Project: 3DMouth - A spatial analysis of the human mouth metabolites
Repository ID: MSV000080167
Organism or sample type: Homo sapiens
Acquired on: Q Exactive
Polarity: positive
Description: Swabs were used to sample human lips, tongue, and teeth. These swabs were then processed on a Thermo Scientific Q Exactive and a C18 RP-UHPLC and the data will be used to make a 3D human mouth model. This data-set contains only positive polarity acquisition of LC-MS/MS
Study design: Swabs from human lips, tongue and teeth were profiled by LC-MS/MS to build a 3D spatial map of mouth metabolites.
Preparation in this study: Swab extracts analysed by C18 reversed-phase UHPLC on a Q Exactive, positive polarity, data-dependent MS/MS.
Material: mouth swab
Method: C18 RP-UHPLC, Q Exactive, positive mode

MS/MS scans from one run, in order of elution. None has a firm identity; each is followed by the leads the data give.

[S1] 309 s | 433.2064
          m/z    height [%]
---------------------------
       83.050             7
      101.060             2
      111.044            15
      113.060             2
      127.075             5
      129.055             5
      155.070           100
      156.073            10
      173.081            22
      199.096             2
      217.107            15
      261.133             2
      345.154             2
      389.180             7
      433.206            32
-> [M+H]+ of C20H32O10; best candidate, uncertain: 1,4,7,14,17,20-hexaoxacyclohexacosane-8,13,21,26-tetrone, O=C1CCCCC(=O)OCCOCCOC(=O)CCCCC(=O)OCCOCCO1. Confidence 0.67.
Assigned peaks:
- 433.206: C20H33O10+ precursor
- 389.180: C18H29O9+ (loss of C2H4O)
- 217.107: C10H17O5+
- 173.081: C8H13O4+
- 155.070: C8H11O3+
- 129.055: C6H9O3+
- 127.075: C7H11O2+
- 111.044: C6H7O2+
- 83.050: C5H7O+
Possible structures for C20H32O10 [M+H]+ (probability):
- 0.67 1,4,7,14,17,20-hexaoxacyclohexacosane-8,13,21,26-tetrone, O=C1CCCCC(=O)OCCOCCOC(=O)CCCCC(=O)OCCOCCO1
- 0.33 none of these

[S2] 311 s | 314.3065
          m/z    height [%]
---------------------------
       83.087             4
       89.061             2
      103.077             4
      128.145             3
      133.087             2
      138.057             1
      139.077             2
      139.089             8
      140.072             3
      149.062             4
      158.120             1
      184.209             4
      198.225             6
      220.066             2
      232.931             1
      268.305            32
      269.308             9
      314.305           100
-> Best ion formula, uncertain: C19H40NO2+. A better scan would help confirm this.

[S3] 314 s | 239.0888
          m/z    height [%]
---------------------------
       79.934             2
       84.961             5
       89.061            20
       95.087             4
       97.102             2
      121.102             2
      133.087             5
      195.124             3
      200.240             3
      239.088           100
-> [M+Na]+ of C10H16O5; best candidate, uncertain: Lactone G (AA-DEG), O=C1CCCCC(=O)OCCOCCO1. Another ion of the same compound would help confirm this. Confidence 0.58.
Assigned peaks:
- 239.088: C10H16NaO5+ precursor
- 133.087: C6H13O3+
- 121.102: C9H13+
- 97.102: C7H13+
- 95.087: C7H11+
- 89.061: C4H9O2+

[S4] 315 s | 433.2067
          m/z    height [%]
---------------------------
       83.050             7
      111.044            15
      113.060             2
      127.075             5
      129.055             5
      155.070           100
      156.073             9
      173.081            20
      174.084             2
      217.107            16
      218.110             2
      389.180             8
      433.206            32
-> [M+H]+ of C20H32O10; best candidate, uncertain: 1,4,7,14,17,20-hexaoxacyclohexacosane-8,13,21,26-tetrone, O=C1CCCCC(=O)OCCOCCOC(=O)CCCCC(=O)OCCOCCO1. Confidence 0.67.
Assigned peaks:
- 433.206: C20H33O10+ precursor
- 389.180: C18H29O9+ (loss of C2H4O)
- 217.107: C10H17O5+
- 173.081: C8H13O4+
- 155.070: C8H11O3+
- 129.055: C6H9O3+
- 127.075: C7H11O2+
- 111.044: C6H7O2+
- 83.050: C5H7O+
Possible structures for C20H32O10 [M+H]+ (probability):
- 0.67 1,4,7,14,17,20-hexaoxacyclohexacosane-8,13,21,26-tetrone, O=C1CCCCC(=O)OCCOCCOC(=O)CCCCC(=O)OCCOCCO1
- 0.33 none of these

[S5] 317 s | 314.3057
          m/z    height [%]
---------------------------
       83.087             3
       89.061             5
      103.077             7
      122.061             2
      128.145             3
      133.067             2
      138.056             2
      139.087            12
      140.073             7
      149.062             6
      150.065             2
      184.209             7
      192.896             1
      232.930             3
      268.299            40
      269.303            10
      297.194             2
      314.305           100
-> C19H40NO2+; most likely C19H39NO2 as [M+H]+. No structure assigned. A better scan would help confirm this. Confidence 0.81.
Assigned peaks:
- 314.305: C19H40NO2+ precursor
- 268.299: C18H38N+ (loss of CH2O2)
- 128.145: C8H18N+
- 103.077: C5H11O2+
- 83.087: C6H11+
Possible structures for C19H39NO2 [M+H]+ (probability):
- 0.11 CCCCCCCCCCCC(NCCCCCC)C(=O)O (in silico)
- 0.89 none of these

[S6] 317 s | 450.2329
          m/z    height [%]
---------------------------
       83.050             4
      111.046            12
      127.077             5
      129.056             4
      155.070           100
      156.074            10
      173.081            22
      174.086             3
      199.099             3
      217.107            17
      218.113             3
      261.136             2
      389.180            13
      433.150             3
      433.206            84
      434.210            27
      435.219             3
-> Likely 1,4,7,14,17,20-hexaoxacyclohexacosane-8,13,21,26-tetrone, O=C1CCCCC(=O)OCCOCCOC(=O)CCCCC(=O)OCCOCCO1 (C20H32O10, [M+NH4]+). Likely class: Carboxylic acids and derivatives. Confidence 0.74.
Assigned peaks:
- 433.206: C20H33O10+ (loss of NH3)
- 389.180: C18H29O9+ (loss of C2H7NO)
- 217.107: C10H17O5+
- 173.081: C8H13O4+
- 155.070: C8H11O3+
- 129.056: C6H9O3+
- 127.077: C7H11O2+
- 111.046: C6H7O2+
- 83.050: C5H7O+
Possible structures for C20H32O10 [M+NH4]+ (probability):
- 0.74 1,4,7,14,17,20-hexaoxacyclohexacosane-8,13,21,26-tetrone, O=C1CCCCC(=O)OCCOCCOC(=O)CCCCC(=O)OCCOCCO1
- 0.26 none of these

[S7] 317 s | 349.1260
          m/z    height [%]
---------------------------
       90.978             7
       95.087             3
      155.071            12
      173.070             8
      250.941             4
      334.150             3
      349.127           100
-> Composition C16H22NaO7+; not identified further. Another ion of the same compound would help confirm this.

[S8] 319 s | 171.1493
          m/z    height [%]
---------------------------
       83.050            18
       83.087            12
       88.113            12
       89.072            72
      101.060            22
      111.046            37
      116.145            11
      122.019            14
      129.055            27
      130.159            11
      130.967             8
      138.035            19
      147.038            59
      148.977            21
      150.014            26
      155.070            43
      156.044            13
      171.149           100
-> C9H19N2O+; most likely C9H18N2O as [M+H]+. No structure assigned. Some main peaks are unassigned, so the spectrum may be mixed.

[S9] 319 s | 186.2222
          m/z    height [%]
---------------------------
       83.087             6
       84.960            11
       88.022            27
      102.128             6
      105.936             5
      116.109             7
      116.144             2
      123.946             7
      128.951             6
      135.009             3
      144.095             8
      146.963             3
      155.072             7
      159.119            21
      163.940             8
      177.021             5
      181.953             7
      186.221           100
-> Best ion formula, uncertain: C12H28N+. May be an in-source fragment.

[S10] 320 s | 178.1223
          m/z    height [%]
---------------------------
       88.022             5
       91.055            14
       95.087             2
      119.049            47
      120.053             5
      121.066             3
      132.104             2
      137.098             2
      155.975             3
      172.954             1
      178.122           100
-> Best ion formula, uncertain: C11H16NO+. A better scan would help confirm this. Confidence 0.88.
Assigned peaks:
- 178.122: C11H16NO+ precursor
- 121.066: C8H9O+ (loss of C3H7N)
- 119.049: C8H7O+ (loss of C3H9N)
- 95.087: C7H11+ (loss of C4H5NO)
- 91.055: C7H7+ (loss of C4H9NO)

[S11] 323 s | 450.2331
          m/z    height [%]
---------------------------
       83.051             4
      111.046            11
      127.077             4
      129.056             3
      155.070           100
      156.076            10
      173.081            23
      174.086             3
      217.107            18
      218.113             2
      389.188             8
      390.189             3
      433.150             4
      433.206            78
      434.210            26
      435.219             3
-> Likely 1,4,7,14,17,20-hexaoxacyclohexacosane-8,13,21,26-tetrone, O=C1CCCCC(=O)OCCOCCOC(=O)CCCCC(=O)OCCOCCO1 (C20H32O10, [M+NH4]+). Confidence 0.74.
Assigned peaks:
- 433.206: C20H33O10+ (loss of NH3)
- 217.107: C10H17O5+
- 173.081: C8H13O4+
- 155.070: C8H11O3+
- 127.077: C7H11O2+
- 111.046: C6H7O2+
Possible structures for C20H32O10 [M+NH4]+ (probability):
- 0.74 1,4,7,14,17,20-hexaoxacyclohexacosane-8,13,21,26-tetrone, O=C1CCCCC(=O)OCCOCCOC(=O)CCCCC(=O)OCCOCCO1
- 0.26 none of these

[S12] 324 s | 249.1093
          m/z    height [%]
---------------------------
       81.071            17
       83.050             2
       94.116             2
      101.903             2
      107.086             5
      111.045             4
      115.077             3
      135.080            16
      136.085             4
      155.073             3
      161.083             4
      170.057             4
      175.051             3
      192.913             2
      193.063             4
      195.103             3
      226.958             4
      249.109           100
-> Best ion formula, uncertain: C12H18NaO4+. A better scan would help confirm this. Confidence 0.71.
Assigned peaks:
- 249.109: C12H18NaO4+ precursor
- 195.103: C11H15O3+ (loss of CH3NaO)
- 161.083: C7H13O4+ (loss of C5H5Na)
- 135.080: C9H11O+
- 115.077: C6H11O2+
- 111.045: C6H7O2+
- 107.086: C8H11+
- 83.050: C5H7O+
- 81.071: C6H9+
Possible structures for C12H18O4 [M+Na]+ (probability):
- 0.18 CCCCOC(=O)C1=CC(=O)CC(C)(C)O1
- 0.82 none of these

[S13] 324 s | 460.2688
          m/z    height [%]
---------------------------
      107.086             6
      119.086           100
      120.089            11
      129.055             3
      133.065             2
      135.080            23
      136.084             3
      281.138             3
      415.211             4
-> Best ion formula, uncertain: C26H38NO6+. A better scan would help confirm this. Confidence 0.78.
Assigned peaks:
- 415.211: C24H31O6+ (loss of C2H7N)
- 135.080: C9H11O+
- 119.086: C9H11+
- 107.086: C8H11+

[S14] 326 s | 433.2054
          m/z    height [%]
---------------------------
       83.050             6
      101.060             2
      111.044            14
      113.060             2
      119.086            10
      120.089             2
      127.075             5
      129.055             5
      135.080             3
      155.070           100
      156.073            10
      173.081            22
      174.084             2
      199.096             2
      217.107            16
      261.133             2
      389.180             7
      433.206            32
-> [M+H]+ of C20H32O10; best candidate, uncertain: 1,4,7,14,17,20-hexaoxacyclohexacosane-8,13,21,26-tetrone, O=C1CCCCC(=O)OCCOCCOC(=O)CCCCC(=O)OCCOCCO1. Confidence 0.67.
Assigned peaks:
- 433.206: C20H33O10+ precursor
- 389.180: C18H29O9+ (loss of C2H4O)
- 217.107: C10H17O5+
- 173.081: C8H13O4+
- 155.070: C8H11O3+
- 129.055: C6H9O3+
- 127.075: C7H11O2+
- 119.086: C9H11+
- 111.044: C6H7O2+
- 83.050: C5H7O+
Possible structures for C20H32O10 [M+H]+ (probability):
- 0.67 1,4,7,14,17,20-hexaoxacyclohexacosane-8,13,21,26-tetrone, O=C1CCCCC(=O)OCCOCCOC(=O)CCCCC(=O)OCCOCCO1
- 0.33 none of these

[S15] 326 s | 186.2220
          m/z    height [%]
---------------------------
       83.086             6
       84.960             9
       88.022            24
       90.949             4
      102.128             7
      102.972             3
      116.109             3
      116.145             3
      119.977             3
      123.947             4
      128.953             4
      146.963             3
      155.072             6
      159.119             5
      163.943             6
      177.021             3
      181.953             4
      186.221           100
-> Composition C12H28N+; not identified further. May be an in-source fragment.

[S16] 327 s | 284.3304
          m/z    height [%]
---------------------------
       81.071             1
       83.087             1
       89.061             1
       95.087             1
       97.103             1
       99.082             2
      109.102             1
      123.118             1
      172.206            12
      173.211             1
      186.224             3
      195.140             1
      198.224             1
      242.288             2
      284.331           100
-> Best ion formula, uncertain: C19H42N+. A better scan would help confirm this. Confidence 0.88.
Assigned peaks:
- 284.331: C19H42N+ precursor
- 198.224: C13H28N+ (loss of C6H14)
- 172.206: C11H26N+
- 97.103: C7H13+
- 83.087: C6H11+

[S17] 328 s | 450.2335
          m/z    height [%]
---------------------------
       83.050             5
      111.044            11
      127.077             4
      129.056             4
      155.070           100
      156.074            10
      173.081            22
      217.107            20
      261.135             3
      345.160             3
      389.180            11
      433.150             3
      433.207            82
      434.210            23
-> Likely 1,4,7,14,17,20-hexaoxacyclohexacosane-8,13,21,26-tetrone, O=C1CCCCC(=O)OCCOCCOC(=O)CCCCC(=O)OCCOCCO1 (C20H32O10, [M+NH4]+). Confidence 0.74.
Assigned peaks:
- 433.207: C20H33O10+ (loss of NH3)
- 389.180: C18H29O9+ (loss of C2H7NO)
- 217.107: C10H17O5+
- 173.081: C8H13O4+
- 155.070: C8H11O3+
- 129.056: C6H9O3+
- 111.044: C6H7O2+
- 83.050: C5H7O+
Possible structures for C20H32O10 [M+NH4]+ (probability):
- 0.74 1,4,7,14,17,20-hexaoxacyclohexacosane-8,13,21,26-tetrone, O=C1CCCCC(=O)OCCOCCOC(=O)CCCCC(=O)OCCOCCO1
- 0.26 none of these

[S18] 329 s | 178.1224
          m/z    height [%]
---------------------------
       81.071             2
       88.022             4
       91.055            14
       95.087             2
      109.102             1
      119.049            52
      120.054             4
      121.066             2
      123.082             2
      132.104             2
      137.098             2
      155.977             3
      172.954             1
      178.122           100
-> Composition C11H16NO+; not identified further. A better scan would help confirm this. Confidence 0.92.
Assigned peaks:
- 178.122: C11H16NO+ precursor
- 121.066: C8H9O+ (loss of C3H7N)
- 119.049: C8H7O+ (loss of C3H9N)
- 95.087: C7H11+ (loss of C4H5NO)
- 91.055: C7H7+ (loss of C4H9NO)

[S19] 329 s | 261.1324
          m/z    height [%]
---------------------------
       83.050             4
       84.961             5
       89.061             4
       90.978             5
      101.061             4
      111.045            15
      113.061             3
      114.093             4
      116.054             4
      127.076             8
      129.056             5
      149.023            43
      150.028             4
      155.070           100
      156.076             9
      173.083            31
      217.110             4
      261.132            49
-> Reads as magnesium adduct ion (MgC12H19N3O2+). Confidence 0.65.

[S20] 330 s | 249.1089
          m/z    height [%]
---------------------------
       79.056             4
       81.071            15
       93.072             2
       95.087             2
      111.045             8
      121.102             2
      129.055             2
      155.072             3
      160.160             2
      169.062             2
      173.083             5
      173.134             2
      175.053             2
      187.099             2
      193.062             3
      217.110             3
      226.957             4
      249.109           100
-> Best ion formula, uncertain: C12H18NaO4+. A better scan would help confirm this. Confidence 0.73.
Assigned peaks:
- 249.109: C12H18NaO4+ precursor
- 173.083: C8H13O4+ (loss of C4H5Na)
- 155.072: C8H11O3+ (loss of C4H7NaO)
- 129.055: C6H9O3+
- 121.102: C9H13+
- 111.045: C6H7O2+
- 95.087: C7H11+
- 93.072: C7H9+
- 81.071: C6H9+
- 79.056: C6H7+
Possible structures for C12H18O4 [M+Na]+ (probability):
- 0.18 CCCCOC(=O)C1=CC(=O)CC(C)(C)O1
- 0.82 none of these

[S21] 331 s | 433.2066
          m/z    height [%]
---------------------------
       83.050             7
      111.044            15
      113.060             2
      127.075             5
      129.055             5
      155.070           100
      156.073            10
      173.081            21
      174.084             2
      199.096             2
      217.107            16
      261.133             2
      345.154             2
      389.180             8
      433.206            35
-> [M+H]+ of C20H32O10; best candidate, uncertain: 1,4,7,14,17,20-hexaoxacyclohexacosane-8,13,21,26-tetrone, O=C1CCCCC(=O)OCCOCCOC(=O)CCCCC(=O)OCCOCCO1. Confidence 0.67.
Assigned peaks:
- 433.206: C20H33O10+ precursor
- 389.180: C18H29O9+ (loss of C2H4O)
- 217.107: C10H17O5+
- 173.081: C8H13O4+
- 155.070: C8H11O3+
- 129.055: C6H9O3+
- 127.075: C7H11O2+
- 111.044: C6H7O2+
- 83.050: C5H7O+
Possible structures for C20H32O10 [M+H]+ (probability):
- 0.67 1,4,7,14,17,20-hexaoxacyclohexacosane-8,13,21,26-tetrone, O=C1CCCCC(=O)OCCOCCOC(=O)CCCCC(=O)OCCOCCO1
- 0.33 none of these

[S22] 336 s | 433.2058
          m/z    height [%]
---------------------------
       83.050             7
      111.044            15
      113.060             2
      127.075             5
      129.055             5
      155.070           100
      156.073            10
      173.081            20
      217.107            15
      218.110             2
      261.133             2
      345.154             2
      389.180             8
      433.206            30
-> [M+H]+ of C20H32O10; best candidate, uncertain: 1,4,7,14,17,20-hexaoxacyclohexacosane-8,13,21,26-tetrone, O=C1CCCCC(=O)OCCOCCOC(=O)CCCCC(=O)OCCOCCO1. Confidence 0.67.
Assigned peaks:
- 433.206: C20H33O10+ precursor
- 389.180: C18H29O9+ (loss of C2H4O)
- 217.107: C10H17O5+
- 173.081: C8H13O4+
- 155.070: C8H11O3+
- 129.055: C6H9O3+
- 127.075: C7H11O2+
- 111.044: C6H7O2+
- 83.050: C5H7O+
Possible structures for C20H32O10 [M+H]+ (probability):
- 0.67 1,4,7,14,17,20-hexaoxacyclohexacosane-8,13,21,26-tetrone, O=C1CCCCC(=O)OCCOCCOC(=O)CCCCC(=O)OCCOCCO1
- 0.33 none of these

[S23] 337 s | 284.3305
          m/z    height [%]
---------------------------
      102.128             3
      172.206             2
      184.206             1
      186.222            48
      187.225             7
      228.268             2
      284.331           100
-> Best ion formula, uncertain: C19H42N+. Confidence 0.77.
Assigned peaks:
- 284.331: C19H42N+ precursor
- 186.222: C12H28N+ (loss of C7H14)
- 102.128: C6H16N+

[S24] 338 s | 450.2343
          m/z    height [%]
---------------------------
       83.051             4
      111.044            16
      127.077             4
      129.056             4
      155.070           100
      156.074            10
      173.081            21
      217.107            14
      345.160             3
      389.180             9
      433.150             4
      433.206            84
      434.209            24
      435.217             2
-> Likely 1,4,7,14,17,20-hexaoxacyclohexacosane-8,13,21,26-tetrone, O=C1CCCCC(=O)OCCOCCOC(=O)CCCCC(=O)OCCOCCO1 (C20H32O10, [M+NH4]+). Likely class: Carboxylic acids and derivatives. Confidence 0.74.
Assigned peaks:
- 433.206: C20H33O10+ (loss of NH3)
- 389.180: C18H29O9+ (loss of C2H7NO)
- 217.107: C10H17O5+
- 173.081: C8H13O4+
- 155.070: C8H11O3+
- 129.056: C6H9O3+
- 127.077: C7H11O2+
- 111.044: C6H7O2+
Possible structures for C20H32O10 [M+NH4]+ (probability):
- 0.74 1,4,7,14,17,20-hexaoxacyclohexacosane-8,13,21,26-tetrone, O=C1CCCCC(=O)OCCOCCOC(=O)CCCCC(=O)OCCOCCO1
- 0.26 none of these

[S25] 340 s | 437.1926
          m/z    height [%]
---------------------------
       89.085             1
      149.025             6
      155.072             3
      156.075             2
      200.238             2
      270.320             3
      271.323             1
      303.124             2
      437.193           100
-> Best ion formula, uncertain: C24H30NaO6+. A better scan would help confirm this. Confidence 0.72.
Assigned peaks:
- 437.193: C24H30NaO6+ precursor
- 155.072: C8H11O3+
- 149.025: C8H5O3+
Possible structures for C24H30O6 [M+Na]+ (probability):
- 0.16 CCc1ccc(C2OC3COC(c4ccc(CC)cc4)OC3C(C(O)CO)O2)cc1
- 0.03 Dimethyldibenzylidene sorbitol, Cc1ccc(C2OC3COC(c4ccc(C)c(C)c4)OC3C(C(O)CO)O2)cc1C
- 0.81 none of these
